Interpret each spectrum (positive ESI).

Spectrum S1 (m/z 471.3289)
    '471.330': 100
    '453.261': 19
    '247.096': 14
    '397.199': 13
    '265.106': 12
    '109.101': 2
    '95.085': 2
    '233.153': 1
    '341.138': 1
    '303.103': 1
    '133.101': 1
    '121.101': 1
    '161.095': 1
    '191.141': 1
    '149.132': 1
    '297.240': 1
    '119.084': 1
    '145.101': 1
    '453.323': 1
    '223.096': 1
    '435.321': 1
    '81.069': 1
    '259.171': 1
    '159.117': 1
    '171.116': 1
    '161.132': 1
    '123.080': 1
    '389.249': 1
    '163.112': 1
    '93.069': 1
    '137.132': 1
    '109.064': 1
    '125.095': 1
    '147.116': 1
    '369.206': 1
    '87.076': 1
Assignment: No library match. No confident formula. Small ions: 149.132 C11H17+, 145.101 C11H13+, 133.101 C10H13+, 121.101 C9H13+, 109.101 C8H13+, 95.085 C7H11+. Retention 10.4 min.

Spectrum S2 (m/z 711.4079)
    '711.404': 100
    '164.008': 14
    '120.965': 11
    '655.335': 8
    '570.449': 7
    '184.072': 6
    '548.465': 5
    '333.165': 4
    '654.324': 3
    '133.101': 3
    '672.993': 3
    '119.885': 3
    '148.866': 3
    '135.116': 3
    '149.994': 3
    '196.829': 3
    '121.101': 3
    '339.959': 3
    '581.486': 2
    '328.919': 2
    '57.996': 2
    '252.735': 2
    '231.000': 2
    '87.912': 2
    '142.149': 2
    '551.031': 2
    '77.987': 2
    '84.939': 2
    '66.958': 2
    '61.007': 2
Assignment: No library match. No confident formula. Small ions: 135.116 C10H15+, 133.101 C10H13+, 121.101 C9H13+. Retention 10.2 min.

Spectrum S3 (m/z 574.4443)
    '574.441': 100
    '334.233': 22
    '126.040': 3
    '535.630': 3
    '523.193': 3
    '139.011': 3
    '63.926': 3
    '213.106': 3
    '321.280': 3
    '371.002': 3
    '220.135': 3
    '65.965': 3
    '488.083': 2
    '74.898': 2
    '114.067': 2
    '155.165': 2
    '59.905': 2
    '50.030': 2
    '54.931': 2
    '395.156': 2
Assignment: Ion formula C33H61NNaO5+; adduct and structure open. A better scan would help confirm this. Retention 12.5 min.

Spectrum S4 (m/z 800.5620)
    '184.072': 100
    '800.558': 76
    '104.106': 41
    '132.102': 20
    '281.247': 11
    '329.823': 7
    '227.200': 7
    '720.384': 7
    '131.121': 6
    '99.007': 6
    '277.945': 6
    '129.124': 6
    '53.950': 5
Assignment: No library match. No confident formula. Small ions: 104.106 C5H14NO+, 99.007 C4H3O3+. Retention 10.4 min.

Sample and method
Source given for the study: environmental samples
MS platform: LTQ Orbitrap Elite
Setting: pier ocean water
Material: seawater or river water
Site: Imperial Beach
Extract: PPL solid-phase extraction
Method: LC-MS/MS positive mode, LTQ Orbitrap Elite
Latitude and longitude as deposited: 32.58 N, 117.14 W
Data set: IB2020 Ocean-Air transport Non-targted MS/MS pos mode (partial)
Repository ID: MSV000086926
